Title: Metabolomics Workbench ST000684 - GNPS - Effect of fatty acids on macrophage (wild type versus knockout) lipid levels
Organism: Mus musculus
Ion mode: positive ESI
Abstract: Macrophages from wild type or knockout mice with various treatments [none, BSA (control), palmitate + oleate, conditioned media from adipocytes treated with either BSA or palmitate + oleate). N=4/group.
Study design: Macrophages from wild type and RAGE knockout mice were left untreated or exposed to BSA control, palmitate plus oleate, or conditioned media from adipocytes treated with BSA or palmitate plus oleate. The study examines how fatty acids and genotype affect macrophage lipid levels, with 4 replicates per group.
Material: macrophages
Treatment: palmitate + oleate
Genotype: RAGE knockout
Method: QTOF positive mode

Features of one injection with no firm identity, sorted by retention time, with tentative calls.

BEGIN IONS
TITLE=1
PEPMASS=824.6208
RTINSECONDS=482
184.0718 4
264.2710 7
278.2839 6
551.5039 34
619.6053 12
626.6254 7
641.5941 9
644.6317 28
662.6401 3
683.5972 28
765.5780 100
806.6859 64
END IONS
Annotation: Likely formula C47H86NO8P ([M+H]+, ion C47H87NO8P+).
Fragment ions: 278.2839 C19H36N+; 551.5039 C35H67O4+; 626.6254 C43H80NO+; 644.6317 C43H82NO2+; 683.5972 C45H79O4+; 765.5780 C45H82O7P+

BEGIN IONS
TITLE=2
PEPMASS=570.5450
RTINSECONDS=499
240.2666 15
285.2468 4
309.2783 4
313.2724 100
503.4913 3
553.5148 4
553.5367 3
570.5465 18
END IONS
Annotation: Tentative formulas, best first: C35H72NO4+, score 0.83. The first would be C35H68O4 as [M+NH4]+. Under C35H72NO4+: main product ions: 313.2724 C19H37O3+, 309.2783 C20H37O2+. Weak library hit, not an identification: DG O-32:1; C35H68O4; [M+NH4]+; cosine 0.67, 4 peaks.

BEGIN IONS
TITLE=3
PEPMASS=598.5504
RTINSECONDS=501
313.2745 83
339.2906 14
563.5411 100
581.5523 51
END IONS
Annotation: Ion formula probably C37H73O5+. What was isolated is the M+1 isotope of that ion.

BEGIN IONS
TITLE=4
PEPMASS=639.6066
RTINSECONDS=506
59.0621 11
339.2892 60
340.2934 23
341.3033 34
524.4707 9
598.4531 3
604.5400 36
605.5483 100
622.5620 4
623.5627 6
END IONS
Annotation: Tentative formulas, best first: C39H79N2O4+, score 0.09.

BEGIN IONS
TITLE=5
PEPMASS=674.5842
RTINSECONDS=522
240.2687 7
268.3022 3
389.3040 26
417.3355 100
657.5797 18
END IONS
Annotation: Probably Cer 41:1;O2, C41H81NO3, as [M+K]+. This ion alone may not settle the call.
Fragment ions: 240.2687 C16H34N+

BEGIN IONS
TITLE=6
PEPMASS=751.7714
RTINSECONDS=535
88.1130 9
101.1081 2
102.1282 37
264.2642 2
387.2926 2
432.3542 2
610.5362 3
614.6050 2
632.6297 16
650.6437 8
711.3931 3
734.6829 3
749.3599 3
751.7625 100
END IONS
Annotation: Fragments with one fitting formula: 102.1282 C6H16N+, 101.1081 C5H13N2+.

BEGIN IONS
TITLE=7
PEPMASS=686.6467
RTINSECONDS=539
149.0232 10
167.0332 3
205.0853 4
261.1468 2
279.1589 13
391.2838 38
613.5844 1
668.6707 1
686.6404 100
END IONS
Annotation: Ion formula probably C43H85NNaO3+. This ion alone may not settle the call.

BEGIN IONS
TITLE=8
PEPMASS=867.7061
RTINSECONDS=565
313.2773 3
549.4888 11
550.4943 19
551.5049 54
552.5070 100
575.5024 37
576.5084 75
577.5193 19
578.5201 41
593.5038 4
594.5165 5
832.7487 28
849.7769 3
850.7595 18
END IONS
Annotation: The ion is C53H96NaO7+. This ion alone may not settle the call.
Fragment ions: 549.4888 C35H65O4+; 551.5049 C35H67O4+

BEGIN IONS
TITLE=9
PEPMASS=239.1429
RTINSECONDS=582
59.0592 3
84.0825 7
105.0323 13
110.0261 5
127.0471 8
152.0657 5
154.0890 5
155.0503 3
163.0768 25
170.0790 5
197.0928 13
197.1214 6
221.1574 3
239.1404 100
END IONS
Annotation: Unassigned.

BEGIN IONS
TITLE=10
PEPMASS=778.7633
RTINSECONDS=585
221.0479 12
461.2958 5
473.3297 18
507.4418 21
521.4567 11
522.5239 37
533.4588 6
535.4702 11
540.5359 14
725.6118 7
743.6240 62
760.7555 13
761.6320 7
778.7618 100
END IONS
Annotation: Ion formula probably C50H100NO4+.

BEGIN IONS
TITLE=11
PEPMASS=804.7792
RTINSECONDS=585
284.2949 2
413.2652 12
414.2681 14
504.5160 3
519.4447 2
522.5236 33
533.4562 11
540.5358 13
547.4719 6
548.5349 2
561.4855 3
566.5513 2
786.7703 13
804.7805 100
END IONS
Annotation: Ion formula probably C52H102NO4+.
Structure candidates for C52H101NO4 [M+H]+, most likely first: 0.14 CCCCCCCCC=CCCCCCCCC(=O)OCC(NC(=O)CCCCCCCCCCCCCCC)C(O)CCCCCCCCCCCCCCC (in silico); 0.86 something else
Fragment ions: 284.2949 C18H38NO+; 504.5160 C34H66NO+; 522.5236 C34H68NO2+; 540.5358 C34H70NO3+; 566.5513 C36H72NO3+; 786.7703 C52H100NO3+; 804.7805 precursor

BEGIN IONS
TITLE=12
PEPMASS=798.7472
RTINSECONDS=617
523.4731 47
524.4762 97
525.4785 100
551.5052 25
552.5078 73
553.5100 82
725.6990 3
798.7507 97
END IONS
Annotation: The ion is C49H98NO6+. What was isolated is the M+2 isotope of that ion.

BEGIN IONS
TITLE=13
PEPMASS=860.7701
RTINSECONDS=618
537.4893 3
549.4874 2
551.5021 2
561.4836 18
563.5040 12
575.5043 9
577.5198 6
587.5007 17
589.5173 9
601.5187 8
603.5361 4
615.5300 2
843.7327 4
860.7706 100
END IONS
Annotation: The ion is C54H102NO6+.
Fragment ions: 537.4893 C34H65O4+; 549.4874 C35H65O4+; 551.5021 C35H67O4+; 563.5040 C36H67O4+; 575.5043 C37H67O4+; 577.5198 C37H69O4+; 587.5007 C38H67O4+; 589.5173 C38H69O4+; 601.5187 C39H69O4+; 603.5361 C39H71O4+; 860.7706 precursor

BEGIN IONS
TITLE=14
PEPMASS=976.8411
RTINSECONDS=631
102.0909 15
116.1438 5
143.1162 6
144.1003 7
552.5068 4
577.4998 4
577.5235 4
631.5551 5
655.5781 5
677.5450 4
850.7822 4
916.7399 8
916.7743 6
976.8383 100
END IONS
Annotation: Fragments with one fitting formula: 116.1438 C7H18N+.

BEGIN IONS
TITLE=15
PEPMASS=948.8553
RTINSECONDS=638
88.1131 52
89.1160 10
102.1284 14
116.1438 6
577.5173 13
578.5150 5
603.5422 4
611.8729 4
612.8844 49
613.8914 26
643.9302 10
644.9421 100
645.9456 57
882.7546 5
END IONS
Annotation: Fragments with one fitting formula: 116.1438 C7H18N+, 102.1284 C6H16N+.

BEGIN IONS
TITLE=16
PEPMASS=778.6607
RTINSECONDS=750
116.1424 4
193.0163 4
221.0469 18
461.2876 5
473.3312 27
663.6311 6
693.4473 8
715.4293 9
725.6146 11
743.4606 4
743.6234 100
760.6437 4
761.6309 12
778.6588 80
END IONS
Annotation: Losses from the precursor: NH3 to 761.6309, H2O + NH3 to 743.6234.
